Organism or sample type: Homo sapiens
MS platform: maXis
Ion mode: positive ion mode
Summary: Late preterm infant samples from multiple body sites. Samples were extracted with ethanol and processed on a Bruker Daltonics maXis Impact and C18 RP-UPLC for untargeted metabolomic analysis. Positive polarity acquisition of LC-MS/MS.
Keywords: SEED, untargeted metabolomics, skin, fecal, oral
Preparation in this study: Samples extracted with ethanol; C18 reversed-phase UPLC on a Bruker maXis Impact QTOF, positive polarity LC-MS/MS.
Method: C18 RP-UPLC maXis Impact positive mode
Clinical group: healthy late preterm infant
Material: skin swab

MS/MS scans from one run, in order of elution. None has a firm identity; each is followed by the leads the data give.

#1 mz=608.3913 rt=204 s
strong (>30%): 267.159 [C15H23O4+] 133.088 [C6H13O3+]
medium (5-30%): 591.362 [C26H55O14+] 366.139 365.142 291.123 [C16H19O5+] 268.164 177.114 89.061 [C4H9O2+]
weak (<5%): 608.389 [C26H58NO14+ precursor] 592.371 337.109 295.156 293.138 221.139 [C10H21O5+] 181.052 134.091 131.073
Interpretation: [M+NH4]+ of C26H54O14; best candidate, uncertain: HO-PEG13-OH, OCCOCCOCCOCCOCCOCCOCCOCCOCCOCCOCCOCCOCCO. (p = 0.68).
Possible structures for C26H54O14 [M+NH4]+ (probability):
  HO-PEG13-OH, OCCOCCOCCOCCOCCOCCOCCOCCOCCOCCOCCOCCOCCO 68%
  something else 32%

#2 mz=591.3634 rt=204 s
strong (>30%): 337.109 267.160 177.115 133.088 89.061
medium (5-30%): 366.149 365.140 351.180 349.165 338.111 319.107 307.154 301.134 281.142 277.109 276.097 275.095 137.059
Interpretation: Ion formula C26H55O14+; adduct and structure open. This scan alone may not settle the call. Much of the strong signal is not assigned to this ion.

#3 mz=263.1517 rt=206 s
strong (>30%): 189.115 [C9H17O4+] 171.104 125.098 [C8H13O+] 97.102 [C7H13+] 83.086 [C6H11+]
medium (5-30%): 245.140 [C12H21O5+] 228.131 227.128 [C12H19O4+] 215.030 153.091 [C9H13O2+] 151.113 [C10H15O+] 151.071 143.109 135.081 [C9H11O+] 117.073 107.087 [C8H11+] 98.106 91.055 [C7H7+]
Interpretation: Tentatively the lipid MG 9:1;O2 (C12H22O6, [M+H]+). This scan alone may not settle the call. (p = 0.63)

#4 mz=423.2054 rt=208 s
strong (>30%): 167.072 [C9H11O3+]
medium (5-30%): 193.089 168.076 163.076 [C10H11O2+] 161.061 [C10H9O2+]
weak (<5%): 421.240 237.114 233.119 219.104 [C13H15O3+] 205.088 201.092 194.092 187.078 181.087 175.077 133.067 [C9H9O+] 131.049 107.051
Interpretation: [M+H]+ of C22H30O8; best candidate, uncertain: 5,5'-Dimethoxysecoisolariciresinol, COc1cc(CC(CO)C(CO)Cc2cc(OC)c(O)c(OC)c2)cc(OC)c1O. This scan alone may not settle the call. (p = 0.53).
Possible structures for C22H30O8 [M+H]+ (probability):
  5,5'-Dimethoxysecoisolariciresinol, COc1cc(CC(CO)C(CO)Cc2cc(OC)c(O)c(OC)c2)cc(OC)c1O 53%
  COc1cc(CC(O)C(O)CC(O)CCc2cc(OC)c(O)c(OC)c2)ccc1O 3%
  something else 44%

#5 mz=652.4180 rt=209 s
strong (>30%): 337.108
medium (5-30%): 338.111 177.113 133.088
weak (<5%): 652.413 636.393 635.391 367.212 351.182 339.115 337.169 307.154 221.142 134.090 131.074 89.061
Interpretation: Tentative composition C28H62NO15+.

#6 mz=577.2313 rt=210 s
strong (>30%): 577.230 [C27H38NaO12+ precursor] 337.108 265.144
medium (5-30%): 541.180 365.141 338.113 267.159 263.084 245.076 151.039 [C8H7O3+]
weak (<5%): 575.219 366.145 319.109 307.154 266.147 263.127 261.116 [C15H17O4+] 261.045 [C6H13O11+]
Interpretation: Likely formula C27H38O12 ([M+Na]+, ion C27H38NaO12+). This ion alone may not settle the call. (p = 0.83)

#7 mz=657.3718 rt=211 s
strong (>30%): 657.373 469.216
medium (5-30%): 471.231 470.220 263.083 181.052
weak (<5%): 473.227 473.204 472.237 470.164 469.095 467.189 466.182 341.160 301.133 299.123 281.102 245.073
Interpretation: Tentative composition C28H58NaO15+. This ion alone may not settle the call.

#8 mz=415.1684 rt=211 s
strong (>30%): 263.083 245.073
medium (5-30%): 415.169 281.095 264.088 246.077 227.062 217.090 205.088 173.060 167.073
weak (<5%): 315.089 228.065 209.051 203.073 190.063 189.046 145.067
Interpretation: Ranked ion formulas (unconfirmed): C22H27N2O4S+ 0.45. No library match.

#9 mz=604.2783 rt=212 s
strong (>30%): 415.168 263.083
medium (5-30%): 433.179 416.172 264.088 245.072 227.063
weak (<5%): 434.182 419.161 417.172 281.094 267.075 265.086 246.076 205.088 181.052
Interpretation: Tentative composition C30H39N5NaO7+. This ion alone may not settle the call. (p = 0.73)

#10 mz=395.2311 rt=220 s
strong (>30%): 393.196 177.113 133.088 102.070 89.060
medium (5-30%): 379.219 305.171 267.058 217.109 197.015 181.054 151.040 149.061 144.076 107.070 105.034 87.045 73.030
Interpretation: Fragments with one fitting formula: 107.070 C4H11O3+, 89.060 C4H9O2+, 87.045 C4H7O2+, 73.030 C3H5O2+. Often a marker: 89.060 (polyethylene glycol unit); isomers are possible. No confident formula. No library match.

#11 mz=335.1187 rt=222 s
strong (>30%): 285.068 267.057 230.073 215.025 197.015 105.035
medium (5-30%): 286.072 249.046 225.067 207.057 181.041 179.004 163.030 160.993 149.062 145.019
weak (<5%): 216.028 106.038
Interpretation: Losses from the precursor: C5H8 to 267.057. Ranked ion formulas (unconfirmed): C15H19N4O3S+ 0.14. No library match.

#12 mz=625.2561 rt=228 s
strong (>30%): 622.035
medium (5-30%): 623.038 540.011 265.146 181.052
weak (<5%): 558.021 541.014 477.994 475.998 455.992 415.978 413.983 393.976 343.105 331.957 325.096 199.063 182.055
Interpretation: Tentative composition C30H41O14+. Much of the strong signal is not assigned to this ion.

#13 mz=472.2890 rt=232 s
strong (>30%): 469.753 469.263 265.145 [C15H21O4+] 263.091 233.081 [C13H13O4+] 133.087 [C6H13O3+] 124.080 102.068 89.060 [C4H9O2+]
medium (5-30%): 285.071 263.128 261.117 215.024 197.016 177.114 [C8H17O4+] 131.075 80.057 73.029 [C3H5O2+]
Interpretation: Tentative composition C24H42NO8+. This scan alone may not settle the call. (p = 0.76)

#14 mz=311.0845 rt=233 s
strong (>30%): 156.079 156.013 [C6H6NO2S+] 108.046 [C6H6NO+]
medium (5-30%): 311.084 [C12H15N4O4S+ precursor] 245.106 [C12H13N4O2+] 218.025 173.059 157.082 155.071 [C8H11O3+] 154.063 149.061 [C9H9O2+] 110.060 [C6H8NO+] 105.034 [C7H5O+] 92.051 [C6H6N+]
weak (<5%): 230.083 141.056 127.051 125.058
Interpretation: [M+H]+ of C12H14N4O4S; best candidate, uncertain: Sulfadimethoxine, COc1cc(NS(=O)(=O)c2ccc(N)cc2)nc(OC)n1. This scan alone may not settle the call. (p = 0.60).
Possible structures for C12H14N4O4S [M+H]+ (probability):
  Sulfadimethoxine, COc1cc(NS(=O)(=O)c2ccc(N)cc2)nc(OC)n1 60%
  sulphamoprine, COc1cc(OC)nc(NS(=O)(=O)c2ccc(N)cc2)n1 7%
  Sulfadoxine, COc1ncnc(NS(=O)(=O)c2ccc(N)cc2)c1OC 4%
  something else 29%

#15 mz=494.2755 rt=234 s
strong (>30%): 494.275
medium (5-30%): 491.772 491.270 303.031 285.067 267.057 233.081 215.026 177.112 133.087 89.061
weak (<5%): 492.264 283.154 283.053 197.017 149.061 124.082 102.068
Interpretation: Tentative composition C24H41NNaO8+. This ion alone may not settle the call.

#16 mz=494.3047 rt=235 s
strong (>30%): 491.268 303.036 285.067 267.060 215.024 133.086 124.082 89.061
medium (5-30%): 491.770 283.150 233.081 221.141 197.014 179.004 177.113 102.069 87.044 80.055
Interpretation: Fragments with one fitting formula: 89.061 C4H9O2+, 87.044 C4H7O2+. Often a marker: 89.061 (polyethylene glycol unit); isomers are possible. No confident formula. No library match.

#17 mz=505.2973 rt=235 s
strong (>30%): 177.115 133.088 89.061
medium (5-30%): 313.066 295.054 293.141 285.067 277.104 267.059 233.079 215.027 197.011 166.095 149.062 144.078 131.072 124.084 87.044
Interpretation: Fragments with one fitting formula: 89.061 C4H9O2+, 87.044 C4H7O2+. Often a marker: 89.061 (polyethylene glycol unit); isomers are possible. No confident formula. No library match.

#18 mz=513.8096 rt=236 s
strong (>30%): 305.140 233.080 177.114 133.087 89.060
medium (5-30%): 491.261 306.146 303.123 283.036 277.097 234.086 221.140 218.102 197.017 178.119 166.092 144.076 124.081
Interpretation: Fragments with one fitting formula: 89.060 C4H9O2+. Often a marker: 89.060 (polyethylene glycol unit); isomers are possible. No confident formula. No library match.

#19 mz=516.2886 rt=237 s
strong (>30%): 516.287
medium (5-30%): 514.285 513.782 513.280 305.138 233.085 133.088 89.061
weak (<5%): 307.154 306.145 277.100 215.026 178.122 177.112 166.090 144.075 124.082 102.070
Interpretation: Fragments with one fitting formula: 144.075 C5H10N3O2+, 89.061 C4H9O2+. Often a marker: 89.061 (polyethylene glycol unit); isomers are possible. No confident formula. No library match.

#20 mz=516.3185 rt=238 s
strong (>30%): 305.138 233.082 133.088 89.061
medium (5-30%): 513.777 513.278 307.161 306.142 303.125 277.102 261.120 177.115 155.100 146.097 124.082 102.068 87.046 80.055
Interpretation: Tentative composition C26H46NO9+. This scan alone may not settle the call.

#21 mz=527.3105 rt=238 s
strong (>30%): 177.114 [C8H17O4+] 133.088 [C6H13O3+] 89.061 [C4H9O2+]
medium (5-30%): 525.296 375.211 325.136 319.156 277.102 233.084 [C13H13O4+] 221.140 [C10H21O5+] 181.052 167.068 166.092 149.061 [C9H9O2+] 144.081 131.070 [C6H11O3+] 124.082 102.069
Interpretation: Tentative composition C24H47O12+. (p = 0.54)

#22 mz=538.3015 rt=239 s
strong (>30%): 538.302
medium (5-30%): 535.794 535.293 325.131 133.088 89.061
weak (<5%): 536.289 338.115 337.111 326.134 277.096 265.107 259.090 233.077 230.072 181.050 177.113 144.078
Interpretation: Fragments with one fitting formula: 89.061 C4H9O2+. Often a marker: 89.061 (polyethylene glycol unit); isomers are possible. No confident formula. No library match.

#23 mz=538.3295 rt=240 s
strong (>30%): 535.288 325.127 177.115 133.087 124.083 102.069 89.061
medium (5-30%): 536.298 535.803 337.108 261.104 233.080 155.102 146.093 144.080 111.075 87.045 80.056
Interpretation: Fragments with one fitting formula: 89.061 C4H9O2+, 87.045 C4H7O2+. Often a marker: 89.061 (polyethylene glycol unit); isomers are possible. No confident formula. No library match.

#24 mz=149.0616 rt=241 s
strong (>30%): 105.036 [C7H5O+]
medium (5-30%): 149.061 [C9H9O2+ precursor] 106.041 95.050 [C6H7O+] 77.039 [C6H5+]
weak (<5%): 105.006 103.058
Interpretation: Tentative composition C9H9O2+. This scan alone may not settle the call. (p = 0.66).
Possible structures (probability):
  2-Hydroxyethyl benzoate, O=C(OCCO)c1ccccc1 as [M+H-H2O]+ 15%
  Vinyl benzoate, C=COC(=O)c1ccccc1 as [M+H]+ 10%
  something else 75%

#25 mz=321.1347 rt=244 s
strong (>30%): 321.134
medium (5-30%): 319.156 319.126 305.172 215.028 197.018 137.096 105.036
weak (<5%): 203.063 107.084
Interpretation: Tentative composition C17H21O6+. This scan alone may not settle the call.
